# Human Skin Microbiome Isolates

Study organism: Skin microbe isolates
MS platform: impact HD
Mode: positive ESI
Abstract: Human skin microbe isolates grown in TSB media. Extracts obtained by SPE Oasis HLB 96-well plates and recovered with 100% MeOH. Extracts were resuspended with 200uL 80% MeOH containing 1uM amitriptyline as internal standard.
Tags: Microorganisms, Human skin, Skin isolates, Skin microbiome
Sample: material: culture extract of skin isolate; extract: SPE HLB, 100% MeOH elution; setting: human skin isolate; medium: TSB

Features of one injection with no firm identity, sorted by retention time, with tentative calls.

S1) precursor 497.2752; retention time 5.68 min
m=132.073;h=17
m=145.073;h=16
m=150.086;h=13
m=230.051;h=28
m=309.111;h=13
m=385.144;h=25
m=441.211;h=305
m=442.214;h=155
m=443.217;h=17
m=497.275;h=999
Tentative composition C26H34N8NaO+. This scan alone may not settle the call.

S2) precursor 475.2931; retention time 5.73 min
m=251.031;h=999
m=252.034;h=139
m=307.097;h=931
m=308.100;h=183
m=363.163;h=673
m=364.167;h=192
Tentative composition C26H35N8O+. This ion alone may not settle the call. Some main peaks are unassigned, so the spectrum may be mixed.

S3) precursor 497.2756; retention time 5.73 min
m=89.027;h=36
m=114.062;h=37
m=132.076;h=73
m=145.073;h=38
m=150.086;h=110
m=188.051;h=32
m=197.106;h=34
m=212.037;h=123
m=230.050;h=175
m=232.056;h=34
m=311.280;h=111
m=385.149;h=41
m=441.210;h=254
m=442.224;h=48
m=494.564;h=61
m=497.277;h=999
Tentative composition C27H37N4O5+. This scan alone may not settle the call.

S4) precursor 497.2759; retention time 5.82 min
m=155.061;h=36
m=385.145;h=42
m=441.212;h=387 = C23H29N4O5+ (C4H8 lost)
m=442.212;h=121
m=494.558;h=53
m=497.275;h=999 = C27H37N4O5+ precursor
Tentative composition C27H37N4O5+. This scan alone may not settle the call.

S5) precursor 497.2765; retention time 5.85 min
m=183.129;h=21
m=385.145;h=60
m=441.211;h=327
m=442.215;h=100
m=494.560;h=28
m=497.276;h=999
Tentative composition C27H37N4O5+. This scan alone may not settle the call.

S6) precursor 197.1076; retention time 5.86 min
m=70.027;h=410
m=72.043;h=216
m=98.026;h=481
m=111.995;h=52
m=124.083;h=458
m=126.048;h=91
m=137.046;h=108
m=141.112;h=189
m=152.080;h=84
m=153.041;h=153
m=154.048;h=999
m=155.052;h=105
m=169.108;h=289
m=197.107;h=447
Unassigned.

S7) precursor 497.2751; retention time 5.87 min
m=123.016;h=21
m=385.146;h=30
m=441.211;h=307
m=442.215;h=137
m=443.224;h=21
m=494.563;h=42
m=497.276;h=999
Tentative composition C27H37N4O5+. This scan alone may not settle the call.

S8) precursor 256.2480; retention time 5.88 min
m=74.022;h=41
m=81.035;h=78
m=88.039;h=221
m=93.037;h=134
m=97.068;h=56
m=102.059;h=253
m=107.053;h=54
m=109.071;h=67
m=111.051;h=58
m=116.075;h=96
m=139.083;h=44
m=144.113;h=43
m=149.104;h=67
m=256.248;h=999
No confident match or formula.

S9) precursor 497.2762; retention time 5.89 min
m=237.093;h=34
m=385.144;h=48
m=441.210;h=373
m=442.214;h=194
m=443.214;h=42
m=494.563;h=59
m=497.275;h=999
Tentative composition C27H37N4O5+. This scan alone may not settle the call.

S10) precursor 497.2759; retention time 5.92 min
m=441.213;h=261 = C23H29N4O5+ (C4H8 lost)
m=442.209;h=130
m=494.566;h=43
m=497.276;h=999 = C27H37N4O5+ precursor
Tentative composition C27H37N4O5+. This scan alone may not settle the call.

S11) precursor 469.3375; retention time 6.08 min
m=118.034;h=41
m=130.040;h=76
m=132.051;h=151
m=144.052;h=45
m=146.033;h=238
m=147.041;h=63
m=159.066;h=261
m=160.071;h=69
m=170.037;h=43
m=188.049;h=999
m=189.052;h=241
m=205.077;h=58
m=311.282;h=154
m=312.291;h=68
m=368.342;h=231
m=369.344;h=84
Low-mass fragments fit 159.066 C8H7N4+, 130.040 C7H4N3+.

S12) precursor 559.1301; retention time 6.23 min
m=223.046;h=117
m=224.041;h=83
m=225.042;h=148
m=227.023;h=94
m=281.038;h=47
m=283.035;h=65
m=283.255;h=72
m=284.994;h=56
m=286.993;h=74
m=287.993;h=57
m=299.050;h=69
m=301.049;h=69
m=301.198;h=73
m=302.053;h=49 = C15H9N3NaO3+
m=355.061;h=108
m=357.056;h=196
m=358.059;h=78
m=440.308;h=78
m=557.422;h=45
m=559.129;h=999 = C26H25ClN6NaO3S+ precursor
Tentative composition C26H25ClN6NaO3S+. This scan alone may not settle the call.
Possible structures for C26H25ClN6O3S [M+Na]+ (probability): 0.08 N#CCCN(C1CCCC1)S(=O)(=O)c1ccc(Nc2ncc3c(n2)-c2ccc(Cl)cc2NC(=O)C3)cc1; 0.03 [C-]#[N+]CCN(C1CCCC1)S(=O)(=O)c1ccc(Nc2ncc3c(n2)-c2ccc(Cl)cc2NC(=O)C3)cc1; 0.89 something else

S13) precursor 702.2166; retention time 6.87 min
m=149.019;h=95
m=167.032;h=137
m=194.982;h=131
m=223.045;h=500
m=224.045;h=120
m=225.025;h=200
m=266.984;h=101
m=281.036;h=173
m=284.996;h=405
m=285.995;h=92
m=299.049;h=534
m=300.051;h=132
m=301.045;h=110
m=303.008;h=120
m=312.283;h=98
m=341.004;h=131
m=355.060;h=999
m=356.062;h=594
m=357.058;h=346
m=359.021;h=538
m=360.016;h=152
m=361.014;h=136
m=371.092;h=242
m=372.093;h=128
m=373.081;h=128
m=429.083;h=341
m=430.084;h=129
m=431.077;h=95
Ranked ion formulas (unconfirmed): C35H40BrF3N3O4+ (100% of fragment height). If right, neutral C35H39BrF3N3O4, [M+H]+. Assuming C35H40BrF3N3O4+: peaks explained: 429.083 C18H23BrFN2O4+, 371.092 C17H22BrF2N2+, 361.014 C17H12BrF2N2+, 266.984 C6H11BrF3O3+, 223.045 C7H16BrN2O+, 194.982 C6H9BrFO+, 167.032 C6H6F3O2+, 149.019 C9H3F2+.

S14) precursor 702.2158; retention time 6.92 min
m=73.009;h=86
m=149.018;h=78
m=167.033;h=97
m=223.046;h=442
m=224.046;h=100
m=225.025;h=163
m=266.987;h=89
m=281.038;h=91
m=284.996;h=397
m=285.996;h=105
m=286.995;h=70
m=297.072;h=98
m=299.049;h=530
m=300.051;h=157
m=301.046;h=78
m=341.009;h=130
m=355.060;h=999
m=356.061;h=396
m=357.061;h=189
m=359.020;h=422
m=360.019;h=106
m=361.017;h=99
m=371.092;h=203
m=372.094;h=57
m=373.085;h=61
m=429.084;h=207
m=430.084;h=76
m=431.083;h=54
Ranked ion formulas (unconfirmed): C33H40N3O10S2+ (100% of fragment height).

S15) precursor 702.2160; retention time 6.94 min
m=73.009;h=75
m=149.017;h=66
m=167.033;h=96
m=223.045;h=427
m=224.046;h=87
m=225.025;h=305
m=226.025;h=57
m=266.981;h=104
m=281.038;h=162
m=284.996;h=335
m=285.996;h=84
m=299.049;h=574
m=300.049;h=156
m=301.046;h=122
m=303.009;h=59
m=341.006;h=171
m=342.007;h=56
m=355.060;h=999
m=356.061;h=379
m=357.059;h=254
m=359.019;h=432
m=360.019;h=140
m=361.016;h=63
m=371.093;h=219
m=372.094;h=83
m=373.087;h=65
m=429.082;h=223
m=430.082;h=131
Ranked ion formulas (unconfirmed): C33H40N3O10S2+ (100% of fragment height).
